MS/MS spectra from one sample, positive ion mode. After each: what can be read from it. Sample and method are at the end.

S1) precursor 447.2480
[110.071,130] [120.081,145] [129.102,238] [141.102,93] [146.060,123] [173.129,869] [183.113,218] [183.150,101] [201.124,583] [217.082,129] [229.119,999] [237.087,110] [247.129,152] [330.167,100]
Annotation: By mass alone: 173.129 C8H17N2O2+, 141.102 C7H13N2O+, 110.071 C5H8N3+. Formula candidates: C24H35N2O6+ (score 0.11, explains 92%). Retention 2.2 min.

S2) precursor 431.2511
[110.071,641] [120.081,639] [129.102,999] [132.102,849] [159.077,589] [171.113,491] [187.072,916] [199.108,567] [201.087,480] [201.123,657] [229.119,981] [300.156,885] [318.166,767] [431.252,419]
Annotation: Ion C19H35N4O7+, likely [M+H]+ of C19H34N4O7; structure open. Class: Polypeptides. A better scan would help confirm this. Estimated probability 0.87. Retention 2.2 min.
Assigned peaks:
  110.071 C5H8N3+
  132.102 C6H14NO2+
  159.077 C6H11N2O3+
  171.113 C8H15N2O2+
  187.072 C7H11N2O4+
  199.108 C9H15N2O3+
  201.087 C8H13N2O4+
  201.123 C9H17N2O3+
  229.119 C10H17N2O4+
  300.156 C13H22N3O5+
  318.166 C13H24N3O6+
  431.252 C19H35N4O7+ precursor

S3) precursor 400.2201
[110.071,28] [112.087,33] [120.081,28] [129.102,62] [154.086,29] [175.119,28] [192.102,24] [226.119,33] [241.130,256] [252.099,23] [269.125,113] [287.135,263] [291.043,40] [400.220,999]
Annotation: Formula candidates: C17H30N5O6+ (score 0.50, explains 85%). Top candidate: [M+H]+ of C17H29N5O6. Assuming C17H30N5O6+: fragments: 287.135 C11H19N4O5+, 269.125 C11H17N4O4+, 252.099 C11H14N3O4+, 241.130 C10H17N4O3+, 226.119 C10H16N3O3+, 192.102 C11H14NO2+, 175.119 C6H15N4O2+, 154.086 C8H12NO2+, 112.087 C5H10N3+, 110.071 C5H8N3+. Retention 2.2 min.

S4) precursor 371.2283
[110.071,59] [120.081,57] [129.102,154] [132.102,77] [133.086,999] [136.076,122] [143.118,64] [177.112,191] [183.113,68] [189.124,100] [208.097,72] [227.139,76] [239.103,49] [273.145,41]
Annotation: Formula candidates: C17H31N4O5+ (score 0.77, explains 97%). Top candidate: [M+H]+ of C17H30N4O5. Assuming C17H31N4O5+: assigned ions: 273.145 C12H21N2O5+, 239.103 C11H15N2O4+, 227.139 C11H19N2O3+, 208.097 C11H14NO3+, 189.124 C8H17N2O3+, 183.113 C9H15N2O2+, 143.118 C7H15N2O+, 136.076 C8H10NO+, 132.102 C6H14NO2+, 110.071 C5H8N3+. Retention 2.2 min.

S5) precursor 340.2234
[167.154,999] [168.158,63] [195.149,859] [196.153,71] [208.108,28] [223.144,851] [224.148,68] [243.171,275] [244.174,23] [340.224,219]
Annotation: Ion formula probably C17H30N3O4+. Estimated probability 0.78. Retention 2.2 min.
Assigned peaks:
  167.154 C10H19N2+
  195.149 C11H19N2O+
  223.144 C12H19N2O2+
  243.171 C12H23N2O3+ loss of C5H7NO
  340.224 C17H30N3O4+ precursor

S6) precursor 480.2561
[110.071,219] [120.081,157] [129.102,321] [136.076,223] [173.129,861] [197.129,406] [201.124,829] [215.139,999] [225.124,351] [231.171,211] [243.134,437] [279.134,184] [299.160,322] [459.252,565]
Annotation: Ion C20H38N3O10+, likely [M+H]+ of C20H37N3O10; structure open. Estimated probability 0.82. Retention 2.2 min.
Assigned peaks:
  110.071 C5H8N3+
  136.076 C8H10NO+
  173.129 C8H17N2O2+
  197.129 C10H17N2O2+
  201.124 C9H17N2O3+
  215.139 C10H19N2O3+
  225.124 C11H17N2O3+
  231.171 C11H23N2O3+
  243.134 C11H19N2O4+
  299.160 C14H23N2O5+

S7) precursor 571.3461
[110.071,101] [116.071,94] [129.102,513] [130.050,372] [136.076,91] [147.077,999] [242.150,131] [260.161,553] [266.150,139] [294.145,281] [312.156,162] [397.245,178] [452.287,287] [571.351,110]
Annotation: Ion C26H47N6O8+, likely [M+H]+ of C26H46N6O8; structure open. Class: Macrolactams. A better scan would help confirm this. Estimated probability 0.90. Retention 2.2 min.
Assigned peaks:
  110.071 C5H8N3+
  116.071 C5H10NO2+
  130.050 C5H8NO3+
  136.076 C8H10NO+
  147.077 C5H11N2O3+
  242.150 C11H20N3O3+
  260.161 C11H22N3O4+
  266.150 C13H20N3O3+
  294.145 C14H20N3O4+
  312.156 C14H22N3O5+
  397.245 C19H33N4O5+
  452.287 C22H38N5O5+
  571.351 C26H47N6O8+ precursor

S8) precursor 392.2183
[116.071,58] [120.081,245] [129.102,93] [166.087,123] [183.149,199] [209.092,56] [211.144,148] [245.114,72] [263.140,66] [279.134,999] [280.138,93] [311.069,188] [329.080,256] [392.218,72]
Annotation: [M+H]+ of C20H29N3O5; a weak lead is Ile-Pro-Tyr, CCC(C)C(N)C(=O)N1CCCC1C(=O)NC(Cc1ccc(O)cc1)C(=O)O or something close to it. Estimated probability 0.51. Retention 2.3 min.
Assigned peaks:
  116.071 C5H10NO2+
  166.087 C9H12NO2+
  183.149 C10H19N2O+
  209.092 C10H13N2O3+
  211.144 C11H19N2O2+
  245.114 C10H17N2O5+
  263.140 C14H19N2O3+
  279.134 C14H19N2O4+
  392.218 C20H30N3O5+ precursor

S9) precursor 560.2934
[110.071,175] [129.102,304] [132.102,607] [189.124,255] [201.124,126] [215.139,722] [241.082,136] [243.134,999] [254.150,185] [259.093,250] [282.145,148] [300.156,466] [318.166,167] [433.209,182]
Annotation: Ion C24H42N5O10+, likely [M+H]+ of C24H41N5O10; structure open. Estimated probability 0.75. Retention 2.3 min.
Assigned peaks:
  110.071 C5H8N3+
  132.102 C6H14NO2+
  189.124 C8H17N2O3+
  201.124 C9H17N2O3+
  215.139 C10H19N2O3+
  241.082 C10H13N2O5+
  243.134 C11H19N2O4+
  254.150 C12H20N3O3+
  259.093 C10H15N2O6+
  282.145 C13H20N3O4+
  300.156 C13H22N3O5+
  318.166 C13H24N3O6+

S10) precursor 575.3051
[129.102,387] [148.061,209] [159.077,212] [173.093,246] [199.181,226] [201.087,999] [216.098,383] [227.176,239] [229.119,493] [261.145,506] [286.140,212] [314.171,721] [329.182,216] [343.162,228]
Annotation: By mass alone: 173.093 C7H13N2O3+, 159.077 C6H11N2O3+, 148.061 C5H10NO4+. Formula candidates: C25H39N10O6+ (score 0.15, explains 100%). Retention 2.3 min.

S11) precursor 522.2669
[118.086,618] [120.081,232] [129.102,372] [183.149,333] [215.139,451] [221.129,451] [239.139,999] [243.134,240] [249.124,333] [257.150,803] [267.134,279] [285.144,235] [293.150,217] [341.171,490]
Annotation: Ion formula probably C22H40N3O11+. Estimated probability 0.67. Retention 2.3 min.
Assigned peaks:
  118.086 C5H12NO2+
  183.149 C10H19N2O+
  215.139 C10H19N2O3+
  221.129 C12H17N2O2+
  239.139 C12H19N2O3+
  243.134 C11H19N2O4+
  249.124 C13H17N2O3+
  257.150 C12H21N2O4+
  267.134 C13H19N2O4+
  285.144 C13H21N2O5+
  341.171 C16H25N2O6+

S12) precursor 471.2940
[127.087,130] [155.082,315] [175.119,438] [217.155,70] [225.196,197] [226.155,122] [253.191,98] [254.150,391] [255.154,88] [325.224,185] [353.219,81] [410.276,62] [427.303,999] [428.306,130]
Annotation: By mass alone: 155.082 C7H11N2O2+, 127.087 C6H11N2O+. Retention 2.3 min.

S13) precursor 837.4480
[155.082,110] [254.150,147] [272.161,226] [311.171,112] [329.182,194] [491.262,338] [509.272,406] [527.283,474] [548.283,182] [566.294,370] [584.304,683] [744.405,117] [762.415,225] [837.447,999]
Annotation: Neutral losses: C2H5NO2 to 762.415. By mass alone: 155.082 C7H11N2O2+. Retention 2.3 min.

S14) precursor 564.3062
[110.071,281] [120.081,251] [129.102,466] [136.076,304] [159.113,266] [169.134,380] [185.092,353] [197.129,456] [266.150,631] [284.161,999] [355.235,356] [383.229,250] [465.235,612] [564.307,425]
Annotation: By mass alone: 169.134 C9H17N2O+, 159.113 C7H15N2O2+, 136.076 C8H10NO+, 110.071 C5H8N3+. Commonly read as 136.076 (tyrosine immonium), 110.071 (histidine immonium), though other structures fit. Retention 2.4 min.

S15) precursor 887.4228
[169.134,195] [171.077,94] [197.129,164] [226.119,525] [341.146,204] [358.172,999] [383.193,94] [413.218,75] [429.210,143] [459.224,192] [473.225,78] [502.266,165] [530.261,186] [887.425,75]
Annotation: Ion formula probably C40H59N10O13+. Estimated probability 0.75. Retention 2.4 min.
Assigned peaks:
  169.134 C9H17N2O+
  171.077 C7H11N2O3+
  197.129 C10H17N2O2+
  226.119 C10H16N3O3+
  887.425 C40H59N10O13+ precursor

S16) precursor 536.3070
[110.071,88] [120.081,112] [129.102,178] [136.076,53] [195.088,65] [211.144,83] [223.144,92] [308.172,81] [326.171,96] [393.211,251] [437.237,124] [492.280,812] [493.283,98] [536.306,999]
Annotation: Ion formula probably C24H43N5NaO7+. Estimated probability 0.55. Retention 2.4 min.
Assigned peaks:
  110.071 C5H8N3+
  136.076 C8H10NO+
  195.088 C8H11N4O2+
  211.144 C11H19N2O2+
  223.144 C12H19N2O2+
  308.172 C14H22N5O3+
  326.171 C15H24N3O5+
  393.211 C17H30N4NaO5+
  437.237 C19H34N4NaO6+ loss of C5H9NO
  492.280 C22H39N5NaO6+ loss of C2H4O
  536.306 C24H43N5NaO7+ precursor

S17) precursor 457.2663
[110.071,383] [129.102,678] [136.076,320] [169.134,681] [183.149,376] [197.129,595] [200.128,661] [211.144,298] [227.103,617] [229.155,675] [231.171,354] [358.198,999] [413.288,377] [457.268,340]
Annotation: Ion C21H37N4O7+, likely [M+H]+ of C21H36N4O7; structure open. A better scan would help confirm this. Estimated probability 0.87. Retention 2.4 min.
Assigned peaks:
  110.071 C5H8N3+
  136.076 C8H10NO+
  169.134 C9H17N2O+
  183.149 C10H19N2O+
  197.129 C10H17N2O2+
  200.128 C10H18NO3+
  211.144 C11H19N2O2+
  227.103 C10H15N2O4+
  229.155 C11H21N2O3+
  231.171 C11H23N2O3+
  358.198 C16H28N3O6+ loss of C5H9NO
  457.268 C21H37N4O7+ precursor

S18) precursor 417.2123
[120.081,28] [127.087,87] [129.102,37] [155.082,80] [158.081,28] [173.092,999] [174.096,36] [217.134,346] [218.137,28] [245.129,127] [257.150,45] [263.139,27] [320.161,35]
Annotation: [M+H]+ of C21H28N4O5; a weak lead is O=C(O)CNC(=O)C1CCCN1C(=O)C(Cc1ccccc1)NC(=O)C1CCCN1 or something close to it. Estimated probability 0.53. Retention 2.4 min.
Assigned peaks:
  127.087 C6H11N2O+
  155.082 C7H11N2O2+
  173.092 C7H13N2O3+
  217.134 C13H17N2O+
  245.129 C14H17N2O2+
  257.150 C12H21N2O4+
Possible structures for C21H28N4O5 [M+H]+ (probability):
  53% O=C(O)CNC(=O)C1CCCN1C(=O)C(Cc1ccccc1)NC(=O)C1CCCN1
  47% something else

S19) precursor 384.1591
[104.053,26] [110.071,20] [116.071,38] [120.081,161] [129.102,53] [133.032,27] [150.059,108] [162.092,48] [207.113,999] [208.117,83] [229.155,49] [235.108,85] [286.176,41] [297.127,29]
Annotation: [M+H]+ of C17H25N3O5S; probably Ser-Phe-Met, CSCCC(NC(=O)C(Cc1ccccc1)NC(=O)C(N)CO)C(=O)O or a near isomer. Class: Polypeptides. Estimated probability 0.72. Retention 2.4 min.
Assigned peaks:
  150.059 C5H12NO2S+
  162.092 C10H12NO+
  207.113 C11H15N2O2+
  229.155 C11H21N2O3+
  235.108 C12H15N2O3+
  286.176 C13H24N3O4+ loss of C4H2OS
Possible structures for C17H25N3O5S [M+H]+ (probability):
  72% Ser-Phe-Met, CSCCC(NC(=O)C(Cc1ccccc1)NC(=O)C(N)CO)C(=O)O
  28% something else

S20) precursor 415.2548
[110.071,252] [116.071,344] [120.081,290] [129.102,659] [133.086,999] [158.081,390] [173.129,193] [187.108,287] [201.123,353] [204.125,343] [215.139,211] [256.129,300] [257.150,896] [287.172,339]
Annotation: Ion C19H35N4O6+, likely [M+H]+ of C19H34N4O6; structure open. A better scan would help confirm this. Estimated probability 0.88. Retention 2.4 min.
Assigned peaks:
  110.071 C5H8N3+
  116.071 C5H10NO2+
  133.086 C6H13O3+
  158.081 C7H12NO3+
  173.129 C8H17N2O2+
  187.108 C8H15N2O3+
  201.123 C9H17N2O3+
  215.139 C10H19N2O3+
  256.129 C11H18N3O4+
  257.150 C12H21N2O4+
  287.172 C12H23N4O4+

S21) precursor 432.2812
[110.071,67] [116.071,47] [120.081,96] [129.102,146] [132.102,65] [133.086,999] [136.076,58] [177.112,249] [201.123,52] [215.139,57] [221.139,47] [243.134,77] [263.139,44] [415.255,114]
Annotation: [M+NH4]+ of C18H38O10; probably Nonaethylene glycol, OCCOCCOCCOCCOCCOCCOCCOCCOCCO or a near isomer. Class: Organooxygen compounds. Estimated probability 0.81. Retention 2.4 min.
Assigned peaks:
  133.086 C6H13O3+
  177.112 C8H17O4+
  221.139 C10H21O5+
  415.255 C18H39O10+ loss of NH3
Possible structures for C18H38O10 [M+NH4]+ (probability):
  37% Nonaethylene glycol, OCCOCCOCCOCCOCCOCCOCCOCCOCCO
  63% something else

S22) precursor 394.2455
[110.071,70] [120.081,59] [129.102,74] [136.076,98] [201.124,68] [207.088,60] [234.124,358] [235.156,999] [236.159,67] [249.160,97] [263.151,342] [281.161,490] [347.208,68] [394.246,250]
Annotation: Formula candidates: C19H32N5O4+ (score 0.90, explains 87%). Top candidate: [M+H]+ of C19H31N5O4. Assuming C19H32N5O4+: peaks explained: 347.208 C18H27N4O3+, 281.161 C13H21N4O3+, 263.151 C13H19N4O2+, 249.160 C14H21N2O2+, 235.156 C12H19N4O+, 234.124 C12H16N3O2+, 207.088 C9H11N4O2+, 201.124 C9H17N2O3+, 136.076 C8H10NO+, 110.071 C5H8N3+. Retention 2.4 min.

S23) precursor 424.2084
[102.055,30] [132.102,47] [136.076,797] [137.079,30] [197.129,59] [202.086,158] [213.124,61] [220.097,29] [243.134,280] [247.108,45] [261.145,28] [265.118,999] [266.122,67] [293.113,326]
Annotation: [M+H]+ of C20H29N3O7; a weak lead is Tyr-Leu-Glu, CC(C)CC(NC(=O)C(N)Cc1ccc(O)cc1)C(=O)NC(CCC(=O)O)C(=O)O or something close to it. Estimated probability 0.51. Retention 2.5 min.
Assigned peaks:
  132.102 C6H14NO2+
  136.076 C8H10NO+
  197.129 C10H17N2O2+
  202.086 C12H12NO2+
  213.124 C10H17N2O3+
  243.134 C11H19N2O4+
  247.108 C13H15N2O3+
  265.118 C13H17N2O4+
  293.113 C14H17N2O5+

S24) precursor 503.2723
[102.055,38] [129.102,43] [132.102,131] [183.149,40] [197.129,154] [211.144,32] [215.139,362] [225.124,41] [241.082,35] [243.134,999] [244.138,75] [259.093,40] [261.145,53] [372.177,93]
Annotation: [M+H]+ of C22H38N4O9; a weak lead is CC(C)CC(N)C(=O)NC(CCC(=O)O)C(=O)NC(CCC(=O)O)C(=O)NC(CC(C)C)C(=O)O or something close to it. Estimated probability 0.51. Retention 2.5 min.
Assigned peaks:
  132.102 C6H14NO2+
  183.149 C10H19N2O+
  197.129 C10H17N2O2+
  215.139 C10H19N2O3+
  225.124 C11H17N2O3+
  243.134 C11H19N2O4+
  259.093 C10H15N2O6+
  261.145 C11H21N2O5+
  372.177 C16H26N3O7+
Possible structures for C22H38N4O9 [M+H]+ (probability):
  16% CC(C)CC(N)C(=O)NC(CCC(=O)O)C(=O)NC(CCC(=O)O)C(=O)NC(CC(C)C)C(=O)O
  84% something else

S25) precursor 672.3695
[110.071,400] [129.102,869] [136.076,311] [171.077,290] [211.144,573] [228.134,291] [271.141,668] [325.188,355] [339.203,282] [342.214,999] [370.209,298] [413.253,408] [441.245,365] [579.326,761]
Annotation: Ion formula probably C28H50N9O10+. Estimated probability 0.75. Retention 2.5 min.
Assigned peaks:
  110.071 C5H8N3+
  136.076 C8H10NO+
  171.077 C7H11N2O3+
  211.144 C11H19N2O2+
  228.134 C10H18N3O3+
  271.141 C11H19N4O4+
  579.326 C26H43N8O7+ loss of C2H7NO3

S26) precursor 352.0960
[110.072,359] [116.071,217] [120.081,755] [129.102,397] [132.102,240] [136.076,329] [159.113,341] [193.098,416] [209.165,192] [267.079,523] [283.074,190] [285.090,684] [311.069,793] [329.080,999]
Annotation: By mass alone: 136.076 C8H10NO+, 132.102 C6H14NO2+, 116.071 C5H10NO2+, 110.072 C5H8N3+. Commonly read as 136.076 (tyrosine immonium), 110.072 (histidine immonium), though other structures fit. Retention 2.5 min.

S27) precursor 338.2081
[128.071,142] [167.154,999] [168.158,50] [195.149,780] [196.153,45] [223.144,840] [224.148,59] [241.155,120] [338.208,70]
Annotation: Ion C17H28N3O4+, likely [M+H]+ of C17H27N3O4; structure open. Estimated probability 0.89. Retention 2.5 min.
Assigned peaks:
  128.071 C6H10NO2+
  167.154 C10H19N2+
  195.149 C11H19N2O+
  223.144 C12H19N2O2+
  241.155 C12H21N2O3+ loss of C5H7NO
  338.208 C17H28N3O4+ precursor

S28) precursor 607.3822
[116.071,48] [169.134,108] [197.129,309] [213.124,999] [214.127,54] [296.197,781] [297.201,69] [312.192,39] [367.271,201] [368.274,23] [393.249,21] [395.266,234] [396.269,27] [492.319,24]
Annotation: [M+H]+ of C30H50N6O7; a weak lead is CC(C)C(NC(=O)C1CCCN1)C(=O)NC(C(=O)NC(C(=O)N1CCCC1C(=O)N1CCCC1C(=O)O)C(C)C)C(C)C or something close to it. Class: Polypeptides. Estimated probability 0.65. Retention 2.5 min.
Assigned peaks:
  116.071 C5H10NO2+
  169.134 C9H17N2O+
  197.129 C10H17N2O2+
  213.124 C10H17N2O3+
  296.197 C15H26N3O3+
  395.266 C20H35N4O4+
Possible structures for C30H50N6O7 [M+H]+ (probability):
  65% CC(C)C(NC(=O)C1CCCN1)C(=O)NC(C(=O)NC(C(=O)N1CCCC1C(=O)N1CCCC1C(=O)O)C(C)C)C(C)C
  4% CC(C)C(N)C(=O)N1CCCC1C(=O)NC(C(=O)NC(C(=O)N1CCCC1C(=O)N1CCCC1C(=O)O)C(C)C)C(C)C (in silico)
  31% something else

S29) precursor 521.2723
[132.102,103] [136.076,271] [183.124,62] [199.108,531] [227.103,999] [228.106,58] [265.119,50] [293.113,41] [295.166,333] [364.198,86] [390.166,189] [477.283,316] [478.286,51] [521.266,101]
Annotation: Ion formula probably C24H37N6O7+. Estimated probability 0.52. Retention 2.5 min.
Assigned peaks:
  132.102 C6H14NO2+
  136.076 C8H10NO+
  183.124 C8H15N4O+
  199.108 C9H15N2O3+
  227.103 C10H15N2O4+
  265.119 C13H17N2O4+
  293.113 C14H17N2O5+
  295.166 C15H23N2O4+
  364.198 C17H26N5O4+
  390.166 C19H24N3O6+
  477.283 C23H37N6O5+ loss of CO2
  521.266 C24H37N6O7+ precursor

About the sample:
Sample origin: Paraburkholderia sp. GV052
MS platform: Q Exactive
Material: culture supernatant
Medium: R2A
Extract: methanol-water (1:1)
Method: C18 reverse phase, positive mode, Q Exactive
Strain: Paraburkholderia sp. GV052
Study: Populus trees 153 microbial isolates
MassIVE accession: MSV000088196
